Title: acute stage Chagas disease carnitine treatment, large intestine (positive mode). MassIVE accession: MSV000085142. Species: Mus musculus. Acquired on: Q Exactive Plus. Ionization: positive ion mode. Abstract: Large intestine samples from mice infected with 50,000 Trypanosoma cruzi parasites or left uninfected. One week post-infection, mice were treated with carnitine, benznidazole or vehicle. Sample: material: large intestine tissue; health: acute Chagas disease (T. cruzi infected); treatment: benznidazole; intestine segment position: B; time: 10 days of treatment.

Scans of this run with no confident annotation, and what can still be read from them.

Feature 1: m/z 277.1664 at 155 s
55.0549 (155, C4H7+), 67.0548 (201, C5H7+), 69.0704 (89, C5H9+), 79.0547 (107, C6H7+ (C8H14N4O2 lost)), 81.0703 (284, C6H9+ (C8H12N4O2 lost)), 84.0813 (54, C5H10N+ (C9H11N3O2 lost)), 91.0546 (162, C7H7+ (C7H14N4O2 lost)), 93.0702 (109, C7H9+ (C7H12N4O2 lost)), 95.0859 (129, C7H11+ (C7H10N4O2 lost)), 97.1015 (121, C7H13+ (C7H8N4O2 lost)), 105.0701 (126, C8H9+ (C6H12N4O2 lost)), 107.0857 (57, C8H11+ (C6H10N4O2 lost)), 109.1013 (57, C8H13+ (C6H8N4O2 lost)), 117.0699 (72, C9H9+ (C5H12N4O2 lost)), 119.0856 (63, C9H11+ (C5H10N4O2 lost)), 121.1012 (56, C9H13+ (C5H8N4O2 lost)), 123.1168 (45, C9H15+ (C5H6N4O2 lost)), 131.0856 (47, C10H11+ (C4H10N4O2 lost)), 133.1012 (56, C10H13+ (C4H8N4O2 lost)), 137.0457 (999, C5H5N4O+ (C9H16O lost)), 275.1997 (104), 277.1646 (220, C14H21N4O2+ (precursor))
-> Ion formula probably C14H21N4O2+. This spectrum alone may not be enough to confirm it.
Candidates for C14H20N4O2 [M+H]+, with the chance of each: Coumaroyl agmatine, NC(N)=NCCCCNC(=O)C=Cc1ccc(O)cc1 0.21 | none of these 0.79

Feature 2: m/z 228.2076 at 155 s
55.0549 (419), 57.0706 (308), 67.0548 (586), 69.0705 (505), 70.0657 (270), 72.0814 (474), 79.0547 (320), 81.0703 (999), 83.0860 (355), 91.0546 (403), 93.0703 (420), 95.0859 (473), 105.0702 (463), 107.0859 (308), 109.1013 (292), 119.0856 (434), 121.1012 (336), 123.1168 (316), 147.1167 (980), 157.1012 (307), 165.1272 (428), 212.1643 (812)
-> Small ions: 123.1168 C9H15+, 109.1013 C8H13+, 95.0859 C7H11+, 83.0860 C6H11+, 81.0703 C6H9+, 72.0814 C4H10N+, 70.0657 C4H8N+, 69.0705 C5H9+, 67.0548 C5H7+, 57.0706 C4H9+, 55.0549 C4H7+. Possible markers: 70.0657 (proline immonium).

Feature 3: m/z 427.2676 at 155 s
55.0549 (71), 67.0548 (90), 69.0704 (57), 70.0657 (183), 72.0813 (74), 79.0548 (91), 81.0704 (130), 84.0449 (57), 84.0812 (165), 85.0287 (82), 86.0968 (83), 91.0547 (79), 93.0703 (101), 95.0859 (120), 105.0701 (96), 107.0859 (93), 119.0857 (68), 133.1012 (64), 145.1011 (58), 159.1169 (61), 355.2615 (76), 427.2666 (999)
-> Small ions: 159.1169 C12H15+, 145.1011 C11H13+, 133.1012 C10H13+, 119.0857 C9H11+, 107.0859 C8H11+, 105.0701 C8H9+, 95.0859 C7H11+, 93.0703 C7H9+, 91.0547 C7H7+, 86.0968 C5H12N+, 85.0287 C4H5O2+, 84.0812 C5H10N+, 84.0449 C4H6NO+, 81.0704 C6H9+, 79.0548 C6H7+, 72.0813 C4H10N+, 70.0657 C4H8N+, 69.0704 C5H9+, 67.0548 C5H7+, 55.0549 C4H7+. Possible markers: 91.0547 (benzyl or tropylium), 86.0968 (leucine or isoleucine immonium), 84.0812 (lysine or pipecolate immonium).

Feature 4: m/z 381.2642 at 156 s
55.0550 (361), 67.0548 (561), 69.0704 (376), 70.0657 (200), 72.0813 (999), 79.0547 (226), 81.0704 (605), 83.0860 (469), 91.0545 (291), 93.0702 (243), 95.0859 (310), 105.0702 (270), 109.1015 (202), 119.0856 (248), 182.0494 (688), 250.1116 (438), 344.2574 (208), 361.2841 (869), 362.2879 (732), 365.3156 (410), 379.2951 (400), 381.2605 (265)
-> Small ions: 119.0856 C9H11+, 109.1015 C8H13+, 105.0702 C8H9+, 95.0859 C7H11+, 93.0702 C7H9+, 91.0545 C7H7+, 83.0860 C6H11+, 81.0704 C6H9+, 79.0547 C6H7+, 72.0813 C4H10N+, 70.0657 C4H8N+, 69.0704 C5H9+, 67.0548 C5H7+, 55.0550 C4H7+. Possible markers: 91.0545 (benzyl or tropylium), 70.0657 (proline immonium).

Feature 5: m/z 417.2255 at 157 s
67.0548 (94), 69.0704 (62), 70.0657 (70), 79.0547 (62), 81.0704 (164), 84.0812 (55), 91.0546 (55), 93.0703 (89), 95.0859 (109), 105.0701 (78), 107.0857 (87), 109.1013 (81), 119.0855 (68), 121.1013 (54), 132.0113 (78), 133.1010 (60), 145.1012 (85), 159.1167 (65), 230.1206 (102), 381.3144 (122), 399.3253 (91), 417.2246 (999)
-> Small ions: 159.1167 C12H15+, 145.1012 C11H13+, 133.1010 C10H13+, 121.1013 C9H13+, 119.0855 C9H11+, 109.1013 C8H13+, 107.0857 C8H11+, 105.0701 C8H9+, 95.0859 C7H11+, 93.0703 C7H9+, 91.0546 C7H7+, 84.0812 C5H10N+, 81.0704 C6H9+, 79.0547 C6H7+, 70.0657 C4H8N+, 69.0704 C5H9+, 67.0548 C5H7+. Possible markers: 91.0546 (benzyl or tropylium), 84.0812 (lysine or pipecolate immonium), 70.0657 (proline immonium).

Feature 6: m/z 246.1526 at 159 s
55.0550 (264, C4H7+ (C8H17NO2S lost)), 57.0706 (103, C4H9+ (C8H15NO2S lost)), 58.9957 (305, C2H3S+ (C10H21NO2 lost)), 67.0548 (267, C5H7+ (C7H17NO2S lost)), 69.0705 (336, C5H9+ (C7H15NO2S lost)), 76.0220 (124, C2H6NS+ (C10H18O2 lost)), 79.0547 (93, C6H7+ (C6H17NO2S lost)), 81.0704 (501, C6H9+ (C6H15NO2S lost)), 83.0859 (170, C6H11+ (C6H13NO2S lost)), 85.0288 (119, C4H5O2+ (C8H19NS lost)), 86.9903 (180, C3H3OS+ (C9H21NO lost)), 87.0267 (230, C4H7S+ (C8H17NO2 lost)), 93.0701 (99, C7H9+ (C5H15NO2S lost)), 95.0859 (104, C7H11+ (C5H13NO2S lost)), 101.0423 (105, C5H9S+ (C7H15NO2 lost)), 142.1591 (410, C9H20N+ (C3H4O2S lost)), 145.1013 (104, C11H13+ (CH11NO2S lost)), 200.1461 (171), 226.1800 (204), 227.1834 (121), 229.1253 (464, C12H21O2S+ (NH3 lost)), 246.1517 (999, C12H24NO2S+ (precursor))
-> Tentatively 2-octyl-1,3-thiazolidine-4-carboxylic acid, CCCCCCCCC1NC(C(=O)O)CS1 (C12H23NO2S, [M+H]+). Likely class: Carboxylic acids and derivatives.
Candidates for C12H23NO2S [M+H]+, with the chance of each: 2-octyl-1,3-thiazolidine-4-carboxylic acid, CCCCCCCCC1NC(C(=O)O)CS1 0.67 | none of these 0.33

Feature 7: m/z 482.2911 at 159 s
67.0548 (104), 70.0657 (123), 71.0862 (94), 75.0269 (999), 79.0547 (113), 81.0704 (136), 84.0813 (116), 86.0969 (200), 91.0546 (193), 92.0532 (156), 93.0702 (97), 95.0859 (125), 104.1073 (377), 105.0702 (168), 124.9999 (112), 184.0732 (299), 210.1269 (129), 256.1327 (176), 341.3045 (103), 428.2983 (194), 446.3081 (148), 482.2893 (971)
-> Small ions: 105.0702 C8H9+, 104.1073 C5H14NO+, 95.0859 C7H11+, 93.0702 C7H9+, 91.0546 C7H7+, 86.0969 C5H12N+, 84.0813 C5H10N+, 81.0704 C6H9+, 79.0547 C6H7+, 71.0862 C5H11+, 70.0657 C4H8N+, 67.0548 C5H7+. Possible markers: 104.1073 (choline), 91.0546 (benzyl or tropylium). Ranked ion formulas (unconfirmed): C26H44NO5S+ (score 0.17, explains 87%).

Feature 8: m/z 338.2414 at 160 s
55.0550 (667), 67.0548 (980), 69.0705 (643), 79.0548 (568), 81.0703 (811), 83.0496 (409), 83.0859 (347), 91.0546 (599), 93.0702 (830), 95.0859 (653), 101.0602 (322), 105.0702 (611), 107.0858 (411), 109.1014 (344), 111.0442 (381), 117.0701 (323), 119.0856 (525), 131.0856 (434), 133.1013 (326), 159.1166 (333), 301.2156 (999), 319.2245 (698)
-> Likely formula C20H32O4 ([M+H]+, ion C20H33O4+). The selected precursor is its M+1 isotope peak.

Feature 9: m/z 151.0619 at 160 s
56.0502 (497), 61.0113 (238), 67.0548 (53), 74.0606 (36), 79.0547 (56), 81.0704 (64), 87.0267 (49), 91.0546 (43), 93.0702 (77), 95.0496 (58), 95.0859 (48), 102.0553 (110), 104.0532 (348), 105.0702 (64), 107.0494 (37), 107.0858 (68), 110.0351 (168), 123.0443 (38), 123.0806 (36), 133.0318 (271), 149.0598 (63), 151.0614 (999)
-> Composition C6H7N4O+; not identified further.

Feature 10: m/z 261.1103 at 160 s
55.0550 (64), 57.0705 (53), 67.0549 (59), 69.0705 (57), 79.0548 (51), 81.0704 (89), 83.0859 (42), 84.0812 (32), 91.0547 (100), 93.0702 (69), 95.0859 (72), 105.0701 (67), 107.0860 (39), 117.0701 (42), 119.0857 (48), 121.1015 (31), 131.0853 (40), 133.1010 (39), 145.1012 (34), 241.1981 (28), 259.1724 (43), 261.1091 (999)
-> Small ions: 145.1012 C11H13+, 133.1010 C10H13+, 131.0853 C10H11+, 121.1015 C9H13+, 119.0857 C9H11+, 117.0701 C9H9+, 107.0860 C8H11+, 105.0701 C8H9+, 95.0859 C7H11+, 93.0702 C7H9+, 91.0547 C7H7+, 84.0812 C5H10N+, 83.0859 C6H11+, 81.0704 C6H9+, 79.0548 C6H7+, 69.0705 C5H9+, 67.0549 C5H7+, 57.0705 C4H9+, 55.0550 C4H7+. Possible markers: 91.0547 (benzyl or tropylium), 84.0812 (lysine or pipecolate immonium). Ranked ion formulas (unconfirmed): C11H21N2OS2+ (score 0.08, explains 95%).

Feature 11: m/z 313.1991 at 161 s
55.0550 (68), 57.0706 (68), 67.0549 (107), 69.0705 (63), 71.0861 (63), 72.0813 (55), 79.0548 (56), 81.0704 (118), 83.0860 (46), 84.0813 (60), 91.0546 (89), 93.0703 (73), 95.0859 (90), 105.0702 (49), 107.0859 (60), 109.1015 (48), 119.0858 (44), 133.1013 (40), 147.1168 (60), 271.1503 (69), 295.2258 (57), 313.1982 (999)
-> Small ions: 147.1168 C11H15+, 133.1013 C10H13+, 119.0858 C9H11+, 109.1015 C8H13+, 107.0859 C8H11+, 105.0702 C8H9+, 95.0859 C7H11+, 93.0703 C7H9+, 91.0546 C7H7+, 84.0813 C5H10N+, 83.0860 C6H11+, 81.0704 C6H9+, 79.0548 C6H7+, 72.0813 C4H10N+, 71.0861 C5H11+, 69.0705 C5H9+, 67.0549 C5H7+, 57.0706 C4H9+, 55.0550 C4H7+. Possible markers: 91.0546 (benzyl or tropylium), 84.0813 (lysine or pipecolate immonium).

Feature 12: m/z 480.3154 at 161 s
67.0548 (138, C5H7+), 75.0268 (999, C3H7S+), 81.0704 (151, C6H9+), 84.0813 (115, C5H10N+), 86.0969 (129, C5H12N+), 92.0532 (122, C3H10NS+), 93.0702 (151, C7H9+), 95.0860 (172, C7H11+), 104.1073 (200, C5H14NO+), 105.0702 (150, C8H9+), 119.0858 (124, C9H11+), 126.0220 (277, C2H8NO3S+), 157.1013 (115, C12H13+), 184.0733 (115, C9H12O4+•), 209.1325 (149, C16H17+), 335.2370 (158, C24H31O+ (C3H15NO3S lost)), 337.2517 (149, C24H33O+ (C3H13NO3S lost)), 339.2895 (164, C21H39O3+ (C6H7NOS lost)), 426.2823 (127, C27H40NOS+ (3 H2O lost)), 444.2931 (195, C27H42NO2S+ (2 H2O lost)), 462.3038 (233, C27H44NO3S+ (H2O lost)), 480.3195 (149, C27H46NO4S+ (precursor))
-> Ion formula probably C27H46NO4S+. Likely class: Steroids and steroid derivatives. A better scan would help confirm this.

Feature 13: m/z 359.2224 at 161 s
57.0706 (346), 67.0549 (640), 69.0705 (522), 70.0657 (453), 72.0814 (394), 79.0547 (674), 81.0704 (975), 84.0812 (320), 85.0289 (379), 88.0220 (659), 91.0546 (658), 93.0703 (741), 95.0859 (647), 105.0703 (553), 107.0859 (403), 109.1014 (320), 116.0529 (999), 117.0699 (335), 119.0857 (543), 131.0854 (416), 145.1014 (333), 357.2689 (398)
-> Small ions: 145.1014 C11H13+, 131.0854 C10H11+, 119.0857 C9H11+, 117.0699 C9H9+, 109.1014 C8H13+, 107.0859 C8H11+, 105.0703 C8H9+, 95.0859 C7H11+, 93.0703 C7H9+, 91.0546 C7H7+, 85.0289 C4H5O2+, 84.0812 C5H10N+, 81.0704 C6H9+, 79.0547 C6H7+, 72.0814 C4H10N+, 70.0657 C4H8N+, 69.0705 C5H9+, 67.0549 C5H7+, 57.0706 C4H9+. Possible markers: 91.0546 (benzyl or tropylium), 84.0812 (lysine or pipecolate immonium), 70.0657 (proline immonium).

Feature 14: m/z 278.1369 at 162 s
55.0549 (73, C4H7+), 57.0705 (56, C4H9+), 67.0548 (196, C5H7+), 69.0704 (65, C5H9+), 70.0656 (50, C4H8N+), 79.0548 (124, C6H7+ (C7H14NNaO4 lost)), 81.0704 (227, C6H9+ (C7H12NNaO4 lost)), 83.0860 (52, C6H11+ (C7H10NNaO4 lost)), 91.0546 (152, C7H7+ (C6H14NNaO4 lost)), 93.0703 (152, C7H9+ (C6H12NNaO4 lost)), 95.0859 (171, C7H11+ (C6H10NNaO4 lost)), 105.0702 (74, C8H9+ (C5H12NNaO4 lost)), 107.0857 (94, C8H11+ (C5H10NNaO4 lost)), 109.1014 (86, C8H13+ (C5H8NNaO4 lost)), 119.0854 (62, C9H11+ (C4H10NNaO4 lost)), 121.1013 (77, C9H13+ (C4H8NNaO4 lost)), 142.1591 (126, C9H20N+ (C4HNaO4 lost)), 149.0233 (80, C8H5O3+ (C5H16NNaO lost)), 184.2058 (66), 195.1493 (65), 276.2769 (197), 278.1360 (999, C13H21NNaO4+ (precursor))
-> Ion formula probably C13H21NNaO4+. Another ion of the same compound would help confirm this.

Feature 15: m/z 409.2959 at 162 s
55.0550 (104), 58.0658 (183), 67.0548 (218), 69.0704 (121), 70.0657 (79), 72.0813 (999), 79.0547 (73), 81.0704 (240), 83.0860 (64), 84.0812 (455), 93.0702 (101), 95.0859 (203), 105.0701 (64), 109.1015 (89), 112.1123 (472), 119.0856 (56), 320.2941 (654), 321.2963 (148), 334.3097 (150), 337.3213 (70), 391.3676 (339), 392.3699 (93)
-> Small ions: 119.0856 C9H11+, 112.1123 C7H14N+, 109.1015 C8H13+, 105.0701 C8H9+, 95.0859 C7H11+, 93.0702 C7H9+, 84.0812 C5H10N+, 83.0860 C6H11+, 81.0704 C6H9+, 79.0547 C6H7+, 72.0813 C4H10N+, 70.0657 C4H8N+, 69.0704 C5H9+, 67.0548 C5H7+, 58.0658 C3H8N+, 55.0550 C4H7+. Possible markers: 84.0812 (lysine or pipecolate immonium).

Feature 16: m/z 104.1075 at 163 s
53.0392 (11, C4H5+ (CH9NO lost)), 56.0502 (32, C3H6N+ (C2H8O lost)), 56.9655 (21), 57.0705 (10, C4H9+ (CH5NO lost)), 58.0658 (178, C3H8N+ (C2H6O lost)), 59.0690 (8), 60.0451 (183, C2H6NO+ (C3H8 lost)), 60.0814 (236, C3H10N+ (C2H4O lost)), 61.0114 (19), 62.9297 (19), 69.0340 (25), 74.0604 (8), 79.0548 (15), 85.0288 (25), 86.0604 (37), 87.0444 (99), 88.0397 (22), 95.0495 (7), 102.0553 (10), 102.0916 (44), 102.1280 (8), 104.1072 (999, C5H14NO+ (precursor))
-> Ion formula probably C5H14NO+.

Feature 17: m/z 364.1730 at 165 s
55.0549 (47, C4H7+), 57.0342 (75, C3H5O+), 67.0548 (77, C5H7+), 69.0705 (74, C5H9+), 70.0658 (46, C4H8N+), 72.0813 (42, C4H10N+), 79.0547 (102, C6H7+), 81.0704 (100, C6H9+), 83.0860 (41, C6H11+), 84.0812 (62, C5H10N+), 91.0547 (70, C7H7+), 93.0703 (114, C7H9+), 95.0859 (65, C7H11+), 105.0702 (55, C8H9+), 107.0858 (68, C8H11+), 119.0855 (44, C9H11+), 121.1013 (50, C9H13+), 131.0854 (44, C10H11+), 137.0458 (76, C4H9O5+), 162.1275 (120, C11H16N+), 304.1516 (156, C15H23NNaO4+ (C2H4O2 lost)), 364.1723 (999, C17H27NNaO6+ (precursor))
-> Ion formula probably C17H27NNaO6+. Another ion of the same compound would help confirm this.

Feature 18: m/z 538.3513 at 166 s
56.0502 (30), 60.0814 (154, C3H10N+), 67.0548 (45, C5H7+), 70.0657 (81, C4H8N+), 71.0735 (51), 79.0547 (29), 81.0704 (51, C6H9+), 84.0811 (72, C5H10N+), 86.0968 (538, C5H12N+), 87.1001 (46), 95.0860 (43, C7H11+), 98.9846 (49, H4O4P+), 104.1073 (946, C5H14NO+), 105.1105 (87), 124.9998 (283, C2H6O4P+), 129.1024 (29), 184.0732 (999, C5H15NO4P+), 185.0767 (99), 264.2683 (45, C18H34N+), 520.3387 (156, C26H51NO7P+ (H2O lost)), 521.3427 (43), 538.3484 (94, C26H53NO8P+ (precursor))
-> Probably LPC 18:1;O, C26H52NO8P, as [M+H]+.

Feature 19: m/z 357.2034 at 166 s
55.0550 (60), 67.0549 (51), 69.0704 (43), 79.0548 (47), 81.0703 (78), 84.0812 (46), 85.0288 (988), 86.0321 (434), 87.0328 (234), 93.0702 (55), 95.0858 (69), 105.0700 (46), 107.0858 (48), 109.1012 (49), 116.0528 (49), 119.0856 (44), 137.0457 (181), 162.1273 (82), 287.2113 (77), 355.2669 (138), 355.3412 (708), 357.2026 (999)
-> Composition C20H30NaO4+; not identified further. Another ion of the same compound would help confirm this.

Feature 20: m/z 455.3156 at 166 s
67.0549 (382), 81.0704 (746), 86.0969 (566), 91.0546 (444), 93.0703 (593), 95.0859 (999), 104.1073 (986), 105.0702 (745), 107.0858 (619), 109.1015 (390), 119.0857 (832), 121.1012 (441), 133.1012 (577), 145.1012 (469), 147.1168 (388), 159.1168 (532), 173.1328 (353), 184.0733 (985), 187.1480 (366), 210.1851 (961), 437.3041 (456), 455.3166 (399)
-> Losses from the precursor: H2O to 437.3041. Small ions: 173.1328 C13H17+, 159.1168 C12H15+, 147.1168 C11H15+, 145.1012 C11H13+, 133.1012 C10H13+, 121.1012 C9H13+, 119.0857 C9H11+, 109.1015 C8H13+, 107.0858 C8H11+, 105.0702 C8H9+, 104.1073 C5H14NO+, 95.0859 C7H11+, 93.0703 C7H9+, 91.0546 C7H7+, 86.0969 C5H12N+, 81.0704 C6H9+, 67.0549 C5H7+. Possible markers: 104.1073 (choline), 91.0546 (benzyl or tropylium).

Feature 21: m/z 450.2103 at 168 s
55.0549 (57, C4H7+), 57.0706 (64, C4H9+), 60.0815 (66, C3H10N+), 67.0548 (86, C5H7+), 69.0704 (65, C5H9+), 79.0546 (62, C6H7+), 81.0704 (95, C6H9+), 83.0496 (84, C5H7O+), 86.0968 (328, C5H12N+), 91.0546 (102, C7H7+), 95.0859 (70, C7H11+), 98.9844 (83), 104.1073 (550, C5H14NO+), 105.0702 (377, C8H9+), 119.0857 (98, C9H11+), 124.9998 (148), 184.0732 (152, C10H11NNaO+), 188.1433 (182, C13H18N+), 309.2419 (82, C19H33O3+ (C2NNaO5 lost)), 390.1882 (174, C19H29NNaO6+ (C2H4O2 lost)), 393.0860 (94), 450.2090 (999, C21H33NNaO8+ (precursor))
-> Ion formula probably C21H33NNaO8+.

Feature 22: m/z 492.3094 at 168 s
60.0815 (148, C3H10N+), 67.0548 (37), 71.0735 (56), 81.0704 (40), 86.0968 (527, C5H12N+), 87.1001 (28), 95.0860 (25), 98.9845 (35), 104.1073 (891, C5H14NO+), 105.1104 (48), 124.9999 (274, C2H6O4P+), 146.9817 (45), 184.0732 (999, C5H15NO4P+), 185.0770 (53), 431.2169 (26), 432.2199 (39), 474.2979 (56, C24H45NO6P+ (H2O lost)), 492.3078 (228, C24H47NO7P+ (precursor))
-> Tentatively the lipid LPC 16:2 (C24H46NO7P, [M+H]+).
